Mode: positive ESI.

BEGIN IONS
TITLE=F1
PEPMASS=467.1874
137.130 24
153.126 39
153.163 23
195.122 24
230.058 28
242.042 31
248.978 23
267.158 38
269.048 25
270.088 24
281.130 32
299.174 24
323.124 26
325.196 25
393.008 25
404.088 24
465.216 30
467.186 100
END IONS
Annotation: Best ion formula, uncertain: C21H32NaO10+. This ion alone may not settle the call. (p = 0.85). Retention 2.6 min.
Peaks: 153.163 C11H21+ | 195.122 C8H19O5+ | 467.186 C21H32NaO10+ precursor

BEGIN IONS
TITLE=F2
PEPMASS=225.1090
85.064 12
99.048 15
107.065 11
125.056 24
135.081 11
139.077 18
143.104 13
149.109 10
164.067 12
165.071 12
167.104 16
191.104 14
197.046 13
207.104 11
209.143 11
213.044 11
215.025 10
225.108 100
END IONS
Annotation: Best ion formula, uncertain: C10H18NaO4+. This spectrum alone may not be enough to confirm it. Retention 2.6 min.

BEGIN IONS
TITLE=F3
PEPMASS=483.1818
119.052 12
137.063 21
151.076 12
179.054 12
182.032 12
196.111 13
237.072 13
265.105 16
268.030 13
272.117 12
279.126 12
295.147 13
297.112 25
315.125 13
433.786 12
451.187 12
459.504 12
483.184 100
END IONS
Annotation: Ion C21H32NaO11+, likely [M+Na]+ of C21H32O11; structure open. This ion alone may not settle the call. (p = 0.83). Retention 2.6 min.
Peaks: 151.076 C9H11O2+ | 179.054 C6H11O6+ | 297.112 C18H17O4+ (C3H15NaO7 lost) | 483.184 C21H32NaO11+ precursor

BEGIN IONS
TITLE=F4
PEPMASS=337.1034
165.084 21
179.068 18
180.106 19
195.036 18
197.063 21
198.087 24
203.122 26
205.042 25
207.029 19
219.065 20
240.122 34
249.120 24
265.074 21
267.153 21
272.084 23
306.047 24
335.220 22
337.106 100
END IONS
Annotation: Best ion formula, uncertain: C18H18NaO5+. This ion alone may not settle the call. Some main peaks are unassigned, so the spectrum may be mixed. Retention 2.6 min.

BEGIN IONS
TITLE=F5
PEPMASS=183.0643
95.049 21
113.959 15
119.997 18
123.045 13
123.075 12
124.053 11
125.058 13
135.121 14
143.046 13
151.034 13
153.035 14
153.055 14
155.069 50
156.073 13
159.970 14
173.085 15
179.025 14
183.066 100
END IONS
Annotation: Ion C9H11O4+, likely [M+H]+ of C9H10O4; structure open. Retention 2.7 min.

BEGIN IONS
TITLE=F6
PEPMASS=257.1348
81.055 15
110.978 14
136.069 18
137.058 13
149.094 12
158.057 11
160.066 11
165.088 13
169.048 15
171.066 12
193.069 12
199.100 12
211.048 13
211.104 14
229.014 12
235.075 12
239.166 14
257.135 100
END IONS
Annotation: Composition C11H22NaO5+; not identified further. This ion alone may not settle the call. Some main peaks are unassigned, so the spectrum may be mixed. Retention 2.7 min.

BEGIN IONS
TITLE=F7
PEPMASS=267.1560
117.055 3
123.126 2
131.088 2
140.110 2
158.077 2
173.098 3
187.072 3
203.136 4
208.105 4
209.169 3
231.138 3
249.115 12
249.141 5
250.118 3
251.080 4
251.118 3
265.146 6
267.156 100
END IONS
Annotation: Best ion formula, uncertain: C15H23O4+. A better scan would help confirm this. Retention 2.7 min.

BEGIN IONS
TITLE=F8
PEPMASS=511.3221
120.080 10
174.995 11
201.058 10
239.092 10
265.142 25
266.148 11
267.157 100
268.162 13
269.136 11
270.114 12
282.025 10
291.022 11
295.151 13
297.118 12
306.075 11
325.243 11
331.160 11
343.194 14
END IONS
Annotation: Composition C26H48NaO8+; not identified further. A better scan would help confirm this. (p = 0.96). Retention 2.7 min.
Peaks: 295.151 C14H24NaO5+

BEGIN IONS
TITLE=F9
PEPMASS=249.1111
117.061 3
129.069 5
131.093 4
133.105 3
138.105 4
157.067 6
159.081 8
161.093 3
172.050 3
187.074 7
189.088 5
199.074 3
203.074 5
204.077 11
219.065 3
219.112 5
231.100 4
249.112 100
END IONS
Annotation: Best ion formula, uncertain: C14H17O4+. Retention 2.7 min.

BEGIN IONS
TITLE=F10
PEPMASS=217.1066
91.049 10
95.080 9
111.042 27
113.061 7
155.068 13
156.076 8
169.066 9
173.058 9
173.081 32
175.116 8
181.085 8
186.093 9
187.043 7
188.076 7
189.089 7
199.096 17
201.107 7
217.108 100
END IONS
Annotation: Best ion formula, uncertain: C10H17O5+. Retention 2.7 min.

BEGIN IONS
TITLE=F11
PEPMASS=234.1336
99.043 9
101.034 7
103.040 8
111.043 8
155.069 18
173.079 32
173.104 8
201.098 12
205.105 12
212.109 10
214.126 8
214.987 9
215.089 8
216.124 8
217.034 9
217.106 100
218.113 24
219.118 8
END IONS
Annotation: [M+NH4]+ of C10H16O5; best candidate, uncertain: Lactone G (AA-DEG), O=C1CCCCC(=O)OCCOCCO1. (p = 0.60). Retention 2.7 min.
Peaks: 99.043 C5H7O2+ (C5H13NO3 lost) | 103.040 C4H7O3+ (C6H13NO2 lost) | 111.043 C6H7O2+ (C4H13NO3 lost) | 155.069 C8H11O3+ (C2H9NO2 lost) | 205.105 C9H17O5+ (CH3N lost) | 216.124 C10H18NO4+ (H2O lost) | 217.106 C10H17O5+ (NH3 lost)
Chance of each structure for C10H16O5 [M+NH4]+: Lactone G (AA-DEG), O=C1CCCCC(=O)OCCOCCO1: 0.60 | 6-(2-ethenoxyethoxy)-6-oxohexanoic acid, C=COCCOC(=O)CCCCC(=O)O: 0.03 | not listed: 0.37

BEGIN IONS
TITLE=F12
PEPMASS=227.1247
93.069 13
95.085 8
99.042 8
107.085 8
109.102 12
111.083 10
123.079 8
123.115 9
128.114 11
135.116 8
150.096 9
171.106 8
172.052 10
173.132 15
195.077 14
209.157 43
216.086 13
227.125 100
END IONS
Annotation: Best ion formula, uncertain: C12H19O4+. This spectrum alone may not be enough to confirm it. Retention 2.8 min.

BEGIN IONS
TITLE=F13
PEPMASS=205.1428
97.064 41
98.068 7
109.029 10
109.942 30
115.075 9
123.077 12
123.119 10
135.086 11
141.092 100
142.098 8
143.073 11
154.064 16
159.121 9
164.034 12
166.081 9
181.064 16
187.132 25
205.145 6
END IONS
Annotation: Best ion formula, uncertain: C10H21O4+. (p = 0.79). Retention 2.8 min.
Peaks: 97.064 C6H9O+ (C4H12O3 lost) | 115.075 C6H11O2+ (C4H10O2 lost) | 141.092 C8H13O2+ (C2H8O2 lost) | 187.132 C10H19O3+ (H2O lost) | 205.145 C10H21O4+ precursor

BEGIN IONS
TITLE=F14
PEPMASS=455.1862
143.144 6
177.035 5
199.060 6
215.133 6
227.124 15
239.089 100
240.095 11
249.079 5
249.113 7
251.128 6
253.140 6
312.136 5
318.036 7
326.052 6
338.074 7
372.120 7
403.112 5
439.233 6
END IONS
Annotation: [2M+Na]+ of C10H16O5; best candidate, uncertain: Lactone G (AA-DEG), O=C1CCCCC(=O)OCCOCCO1. This ion alone may not settle the call. (p = 0.60). Retention 2.8 min.
Peaks: 143.144 C9H19O+ | 227.124 C10H20NaO4+ | 253.140 C12H22NaO4+

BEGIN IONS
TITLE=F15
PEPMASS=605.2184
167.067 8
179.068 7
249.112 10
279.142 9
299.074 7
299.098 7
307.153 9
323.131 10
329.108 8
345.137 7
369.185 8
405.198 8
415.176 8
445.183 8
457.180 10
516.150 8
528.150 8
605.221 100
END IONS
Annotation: [M+Na]+ of C28H38O13; a weak lead is Lyoniresinol 9'-glucoside, COc1cc(C2c3c(cc(OC)c(O)c3OC)CC(CO)C2COC2OC(CO)C(O)C(O)C2O)cc(OC)c1O or something close to it. A better scan would help confirm this. (p = 0.54). Retention 2.8 min.
Peaks: 167.067 C7H12NaO3+ | 179.068 C8H12NaO3+ | 279.142 C12H23O7+ | 299.098 C10H19O10+ | 329.108 C11H21O11+ | 457.180 C23H30NaO8+ (C5H8O5 lost) | 605.221 C28H38NaO13+ precursor
Chance of each structure for C28H38O13 [M+Na]+: Lyoniresinol 9'-glucoside, COc1cc(C2c3c(cc(OC)c(O)c3OC)CC(CO)C2COC2OC(CO)C(O)C(O)C2O)cc(OC)c1O: 0.54 | not listed: 0.46

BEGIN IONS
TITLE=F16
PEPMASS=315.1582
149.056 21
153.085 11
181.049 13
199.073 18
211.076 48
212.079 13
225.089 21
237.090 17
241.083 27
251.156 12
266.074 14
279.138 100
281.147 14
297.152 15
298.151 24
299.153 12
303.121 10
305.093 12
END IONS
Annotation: Best ion formula, uncertain: C19H23O4+. (p = 0.84). Retention 2.8 min.
Peaks: 181.049 C9H9O4+ (C10H14 lost) | 211.076 C14H11O2+ (C5H12O2 lost) | 225.089 C15H13O2+ (C4H10O2 lost) | 237.090 C16H13O2+ (C3H10O2 lost) | 241.083 C15H13O3+ (C4H10O lost) | 279.138 C19H19O2+ (2 H2O lost)

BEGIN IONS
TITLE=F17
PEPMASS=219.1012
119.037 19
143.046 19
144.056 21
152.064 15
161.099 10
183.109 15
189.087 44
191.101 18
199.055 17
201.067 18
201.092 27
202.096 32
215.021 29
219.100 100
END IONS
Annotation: Composition C13H15O3+; not identified further. A better scan would help confirm this. Retention 2.8 min.

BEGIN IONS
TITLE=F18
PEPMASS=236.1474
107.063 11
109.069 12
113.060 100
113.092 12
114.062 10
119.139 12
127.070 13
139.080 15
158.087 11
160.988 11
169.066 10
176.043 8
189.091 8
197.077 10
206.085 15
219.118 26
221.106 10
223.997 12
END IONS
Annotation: Composition C10H22NO5+; not identified further. A better scan would help confirm this. Some main peaks are unassigned, so the spectrum may be mixed. Retention 2.8 min.

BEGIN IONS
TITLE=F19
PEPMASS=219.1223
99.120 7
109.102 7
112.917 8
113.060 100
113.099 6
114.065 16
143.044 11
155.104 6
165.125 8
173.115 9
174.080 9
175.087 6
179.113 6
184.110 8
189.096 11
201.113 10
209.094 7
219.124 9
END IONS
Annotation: Ion C10H19O5+, likely [M+H]+ of C10H18O5; structure open. A better scan would help confirm this. (p = 0.91). Retention 2.8 min.
Peaks: 109.102 C8H13+ (C2H6O5 lost) | 113.060 C6H9O2+ (C4H10O3 lost) | 173.115 C9H17O3+ (CH2O2 lost) | 201.113 C10H17O4+ (H2O lost) | 219.124 C10H19O5+ precursor

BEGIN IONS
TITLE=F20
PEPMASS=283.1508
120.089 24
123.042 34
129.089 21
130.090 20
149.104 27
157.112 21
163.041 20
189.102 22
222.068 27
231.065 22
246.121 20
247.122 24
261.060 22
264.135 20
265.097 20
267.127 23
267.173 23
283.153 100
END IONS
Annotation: Best ion formula, uncertain: C15H23O5+. A better scan would help confirm this. Some main peaks are unassigned, so the spectrum may be mixed. Retention 2.9 min.

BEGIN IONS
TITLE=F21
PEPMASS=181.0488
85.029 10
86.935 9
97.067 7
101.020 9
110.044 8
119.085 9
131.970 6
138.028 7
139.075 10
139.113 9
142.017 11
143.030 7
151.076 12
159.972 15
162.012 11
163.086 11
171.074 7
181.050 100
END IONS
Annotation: Best ion formula, uncertain: C9H9O4+. A better scan would help confirm this. Retention 2.9 min.

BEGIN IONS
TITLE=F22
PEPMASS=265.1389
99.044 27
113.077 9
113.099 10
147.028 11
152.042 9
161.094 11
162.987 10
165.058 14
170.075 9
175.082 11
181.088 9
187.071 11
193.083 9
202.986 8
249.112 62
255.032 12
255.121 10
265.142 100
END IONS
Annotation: Best ion formula, uncertain: C13H22NaO4+. This ion alone may not settle the call. Retention 2.9 min.

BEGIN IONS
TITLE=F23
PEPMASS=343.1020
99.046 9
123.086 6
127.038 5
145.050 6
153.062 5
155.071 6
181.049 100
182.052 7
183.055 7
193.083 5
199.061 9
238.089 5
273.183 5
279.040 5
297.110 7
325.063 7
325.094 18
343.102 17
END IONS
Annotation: Best ion formula, uncertain: C15H19O9+. (p = 0.69). Retention 2.9 min.
Peaks: 127.038 C6H7O3+ | 145.050 C6H9O4+ (C9H10O5 lost) | 155.071 C8H11O3+ (C7H8O6 lost) | 181.049 C9H9O4+ (C6H10O5 lost) | 199.061 C9H11O5+ (C6H8O4 lost) | 325.094 C15H17O8+ (H2O lost) | 343.102 C15H19O9+ precursor

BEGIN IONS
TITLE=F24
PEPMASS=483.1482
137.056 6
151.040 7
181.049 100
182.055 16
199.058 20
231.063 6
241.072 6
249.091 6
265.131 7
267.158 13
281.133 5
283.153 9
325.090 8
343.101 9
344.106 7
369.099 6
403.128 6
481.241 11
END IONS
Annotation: Ion C22H27O12+, likely [M+H]+ of C22H26O12; structure open. Likely class: Tannins. (p = 0.89). Retention 2.9 min.
Peaks: 151.040 C8H7O3+ | 181.049 C9H9O4+ | 199.058 C9H11O5+ | 231.063 C13H11O4+ | 241.072 C11H13O6+ | 249.091 C17H13O2+ | 265.131 C11H21O7+ | 267.158 C15H23O4+ | 283.153 C15H23O5+ (C7H4O7 lost) | 325.090 C15H17O8+ (C7H10O4 lost) | 343.101 C15H19O9+ (C7H8O3 lost) | 403.128 C17H23O11+ (C5H4O lost)
Chance of each structure for C22H26O12 [M+H]+: 4-Hydroxy-2-methoxyphenol 1-O-(6-O-syringoyl)glucoside, COc1cc(O)ccc1OC1OC(COC(=O)c2cc(OC)c(O)c(OC)c2)C(O)C(O)C1O: 0.19 | COc1cc(OC2OC(COC(=O)c3cc(OC)c(O)c(OC)c3)C(O)C(O)C2O)ccc1O: 0.11 | not listed: 0.70

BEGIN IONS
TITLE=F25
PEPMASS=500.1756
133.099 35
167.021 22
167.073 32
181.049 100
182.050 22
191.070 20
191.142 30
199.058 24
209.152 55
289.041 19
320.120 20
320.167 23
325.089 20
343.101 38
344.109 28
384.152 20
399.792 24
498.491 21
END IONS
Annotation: Best ion formula, uncertain: C22H30NO12+. (p = 0.77). Retention 2.9 min.
Peaks: 133.099 C10H13+ | 181.049 C9H9O4+ | 191.070 C11H11O3+ | 191.142 C13H19O+ | 199.058 C9H11O5+ | 209.152 C13H21O2+ | 289.041 C7H13O12+ | 320.120 C9H22NO11+ (C13H8O lost) | 320.167 C21H22NO2+ (CH8O10 lost) | 325.089 C15H17O8+ (C7H13NO4 lost) | 343.101 C15H19O9+ (C7H11NO3 lost) | 384.152 C14H26NO11+ (C8H4O lost)

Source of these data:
Mass spectrometer: maXis
Sample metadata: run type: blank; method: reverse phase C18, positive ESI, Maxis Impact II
Project: Lululemon clothes study
Keywords: clothes, beauty
